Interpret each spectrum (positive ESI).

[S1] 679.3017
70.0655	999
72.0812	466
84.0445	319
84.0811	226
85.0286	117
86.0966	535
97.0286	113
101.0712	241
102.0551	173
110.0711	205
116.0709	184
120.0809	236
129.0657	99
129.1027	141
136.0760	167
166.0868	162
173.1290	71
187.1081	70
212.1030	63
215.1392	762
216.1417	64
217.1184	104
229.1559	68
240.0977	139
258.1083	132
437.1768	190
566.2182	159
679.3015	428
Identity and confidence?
Likely formula C27H44N8O11 ([M+Na]+, ion C27H44N8NaO11+). Class: Polypeptides. This ion alone may not settle the call. Confidence 0.88. RT 1.7 min.
Peak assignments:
  679.3015 C27H44N8NaO11+ (precursor)
  215.1392 C10H19N2O3+
  212.1030 C9H14N3O3+
  187.1081 C8H15N2O3+
  173.1290 C8H17N2O2+
  166.0868 C9H12NO2+
  136.0760 C8H10NO+
  129.1027 C6H13N2O+
  129.0657 C5H9N2O2+
  116.0709 C5H10NO2+
  110.0711 C5H8N3+
  102.0551 C4H8NO2+
  101.0712 C4H9N2O+
  97.0286 C5H5O2+
  86.0966 C5H12N+
  85.0286 C4H5O2+
  84.0811 C5H10N+
  84.0445 C4H6NO+
  72.0812 C4H10N+
  70.0655 C4H8N+

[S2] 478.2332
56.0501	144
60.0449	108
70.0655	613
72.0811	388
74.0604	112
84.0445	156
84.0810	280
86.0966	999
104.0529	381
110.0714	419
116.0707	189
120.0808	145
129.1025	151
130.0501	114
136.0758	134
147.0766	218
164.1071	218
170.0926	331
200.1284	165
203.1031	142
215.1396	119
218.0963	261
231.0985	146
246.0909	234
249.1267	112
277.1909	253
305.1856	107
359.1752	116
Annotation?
Likely formula C19H35N5O7S ([M+H]+, ion C19H36N5O7S+). This scan alone may not settle the call. Confidence 0.91. RT 1.7 min.
Peak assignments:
  359.1752 C15H27N4O4S+
  305.1856 C17H25N2O3+
  277.1909 C16H25N2O2+
  231.0985 C9H15N2O5+
  215.1396 C10H19N2O3+
  203.1031 C8H15N2O4+
  200.1284 C10H18NO3+
  170.0926 C7H12N3O2+
  164.1071 C10H14NO+
  147.0766 C5H11N2O3+
  136.0758 C8H10NO+
  130.0501 C5H8NO3+
  129.1025 C6H13N2O+
  116.0707 C5H10NO2+
  110.0714 C5H8N3+
  104.0529 C4H10NS+
  86.0966 C5H12N+
  84.0810 C5H10N+
  84.0445 C4H6NO+
  74.0604 C3H8NO+
  72.0811 C4H10N+
  70.0655 C4H8N+
  60.0449 C2H6NO+
  56.0501 C3H6N+

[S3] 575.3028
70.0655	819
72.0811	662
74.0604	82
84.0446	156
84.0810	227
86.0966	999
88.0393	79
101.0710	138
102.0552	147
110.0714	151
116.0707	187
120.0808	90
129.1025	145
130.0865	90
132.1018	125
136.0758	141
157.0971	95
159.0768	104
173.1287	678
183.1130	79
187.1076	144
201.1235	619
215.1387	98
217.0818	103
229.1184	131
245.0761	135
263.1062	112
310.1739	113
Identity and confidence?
Best ion formula, uncertain: C24H43N6O10+. Class: Carboxylic acids and derivatives. This scan alone may not settle the call. Confidence 0.90. RT 1.7 min.
Peak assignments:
  263.1062 C18H15O2+
  245.0761 C9H13N2O6+
  217.0818 C8H13N2O5+
  215.1387 C10H19N2O3+
  201.1235 C9H17N2O3+
  187.1076 C8H15N2O3+
  183.1130 C9H15N2O2+
  173.1287 C8H17N2O2+
  159.0768 C6H11N2O3+
  157.0971 C7H13N2O2+
  136.0758 C8H10NO+
  132.1018 C6H14NO2+
  130.0865 C6H12NO2+
  129.1025 C6H13N2O+
  116.0707 C5H10NO2+
  110.0714 C5H8N3+
  102.0552 C4H8NO2+
  101.0710 C4H9N2O+
  88.0393 C3H6NO2+
  86.0966 C5H12N+
  84.0810 C5H10N+
  84.0446 C4H6NO+
  74.0604 C3H8NO+
  72.0811 C4H10N+
  70.0655 C4H8N+

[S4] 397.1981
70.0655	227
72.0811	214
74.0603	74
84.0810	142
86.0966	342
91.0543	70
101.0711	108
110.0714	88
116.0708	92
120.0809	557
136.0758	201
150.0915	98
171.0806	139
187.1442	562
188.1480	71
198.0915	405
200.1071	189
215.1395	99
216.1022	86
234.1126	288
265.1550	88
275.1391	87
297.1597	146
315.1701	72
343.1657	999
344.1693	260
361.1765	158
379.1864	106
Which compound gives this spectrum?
Likely formula C19H28N2O7 ([M+H]+, ion C19H29N2O7+). This scan alone may not settle the call. Confidence 0.85. RT 1.7 min.
Peak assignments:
  379.1864 C19H27N2O6+
  361.1765 C19H25N2O5+
  343.1657 C19H23N2O4+
  315.1701 C18H23N2O3+
  297.1597 C18H21N2O2+
  275.1391 C15H19N2O3+
  265.1550 C14H21N2O3+
  234.1126 C13H16NO3+
  216.1022 C13H14NO2+
  215.1395 C10H19N2O3+
  200.1071 C13H14NO+
  198.0915 C13H12NO+
  187.1442 C9H19N2O2+
  171.0806 C12H11O+
  150.0915 C9H12NO+
  136.0758 C8H10NO+
  116.0708 C5H10NO2+
  101.0711 C4H9N2O+
  91.0543 C7H7+
  86.0966 C5H12N+
  84.0810 C5H10N+
  74.0603 C3H8NO+
  72.0811 C4H10N+
  70.0655 C4H8N+

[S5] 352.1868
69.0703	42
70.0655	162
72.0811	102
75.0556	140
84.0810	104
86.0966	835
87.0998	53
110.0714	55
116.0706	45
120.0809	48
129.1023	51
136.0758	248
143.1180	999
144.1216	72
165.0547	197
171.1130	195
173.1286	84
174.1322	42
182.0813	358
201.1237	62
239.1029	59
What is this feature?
[M+H]+ of C17H25N3O5; a weak lead is Gly-Ile-Tyr, CCC(C)C(NC(=O)CN)C(=O)NC(Cc1ccc(O)cc1)C(=O)O or something close to it. Confidence 0.51. RT 1.8 min.
Peak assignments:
  239.1029 C11H15N2O4+
  201.1237 C9H17N2O3+
  182.0813 C9H12NO3+
  173.1286 C8H17N2O2+
  171.1130 C8H15N2O2+
  165.0547 C9H9O3+
  143.1180 C7H15N2O+
  136.0758 C8H10NO+
  129.1023 C6H13N2O+
  116.0706 C5H10NO2+
  110.0714 C5H8N3+
  86.0966 C5H12N+
  84.0810 C5H10N+
  75.0556 C2H7N2O+
  72.0811 C4H10N+
  70.0655 C4H8N+
  69.0703 C5H9+
Structure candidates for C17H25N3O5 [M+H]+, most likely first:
  Gly-Leu-Tyr, CC(C)CC(NC(=O)CN)C(=O)NC(Cc1ccc(O)cc1)C(=O)O (0.07)
  Gly-Ile-Tyr, CCC(C)C(NC(=O)CN)C(=O)NC(Cc1ccc(O)cc1)C(=O)O (0.06)
  Ile-Gly-Tyr, CCC(C)C(N)C(=O)NCC(=O)NC(Cc1ccc(O)cc1)C(=O)O (0.06)
  Leu-Gly-Tyr, CC(C)CC(N)C(=O)NCC(=O)NC(Cc1ccc(O)cc1)C(=O)O (0.05)
  not listed (0.76)

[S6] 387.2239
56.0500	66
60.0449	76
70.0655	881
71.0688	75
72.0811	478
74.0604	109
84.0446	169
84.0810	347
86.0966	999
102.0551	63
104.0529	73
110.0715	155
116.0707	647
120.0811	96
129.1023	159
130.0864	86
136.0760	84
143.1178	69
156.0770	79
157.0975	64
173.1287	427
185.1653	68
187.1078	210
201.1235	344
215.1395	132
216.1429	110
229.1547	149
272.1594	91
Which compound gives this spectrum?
Formula candidates: C17H31N4O6+ (score 0.67, explains 97%). If right, neutral C17H30N4O6, [M+H]+. Assuming C17H31N4O6+: fragment formulas: 272.1594 C12H22N3O4+, 229.1547 C11H21N2O3+, 215.1395 C10H19N2O3+, 201.1235 C9H17N2O3+, 187.1078 C8H15N2O3+, 185.1653 C10H21N2O+, 173.1287 C8H17N2O2+, 157.0975 C7H13N2O2+, 156.0770 C6H10N3O2+, 143.1178 C7H15N2O+, 136.0760 C8H10NO+, 130.0864 C6H12NO2+, 129.1023 C6H13N2O+, 116.0707 C5H10NO2+, 110.0715 C5H8N3+, 102.0551 C4H8NO2+, 86.0966 C5H12N+, 84.0810 C5H10N+, 84.0446 C4H6NO+, 74.0604 C3H8NO+, 72.0811 C4H10N+, 70.0655 C4H8N+, 60.0449 C2H6NO+, 56.0500 C3H6N+. RT 1.7 min.

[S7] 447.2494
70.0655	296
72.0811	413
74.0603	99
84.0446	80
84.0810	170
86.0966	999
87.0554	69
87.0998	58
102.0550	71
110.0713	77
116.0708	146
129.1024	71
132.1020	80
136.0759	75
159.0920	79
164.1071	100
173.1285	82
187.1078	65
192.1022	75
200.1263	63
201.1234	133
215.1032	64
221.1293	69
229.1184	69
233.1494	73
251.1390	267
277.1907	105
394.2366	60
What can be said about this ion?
Formula candidates: C24H35N2O6+ (score 0.24, explains 96%). Small ions: 159.0920 C10H11N2+, 116.0708 C5H10NO2+, 102.0550 C4H8NO2+, 87.0554 C3H7N2O+, 86.0966 C5H12N+, 84.0810 C5H10N+, 84.0446 C4H6NO+, 74.0603 C3H8NO+, 72.0811 C4H10N+, 70.0655 C4H8N+. Often a marker: 86.0966 (leucine or isoleucine immonium), 84.0810 (lysine or pipecolate immonium), 70.0655 (proline immonium); isomers are possible. RT 1.7 min.

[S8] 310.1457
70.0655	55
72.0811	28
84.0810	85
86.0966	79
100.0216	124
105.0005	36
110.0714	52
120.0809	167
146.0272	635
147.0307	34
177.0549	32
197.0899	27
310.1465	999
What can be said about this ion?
Formula candidates: C16H24NO3S+ (score 0.27, explains 82%). Small ions: 86.0966 C5H12N+, 84.0810 C5H10N+, 70.0655 C4H8N+. RT 1.8 min.

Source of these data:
Organism: Mus musculus
Instrument: Q Exactive
Sample: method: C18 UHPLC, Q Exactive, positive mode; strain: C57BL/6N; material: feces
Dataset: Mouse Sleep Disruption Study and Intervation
Tags: Sleep Disruption
Accession: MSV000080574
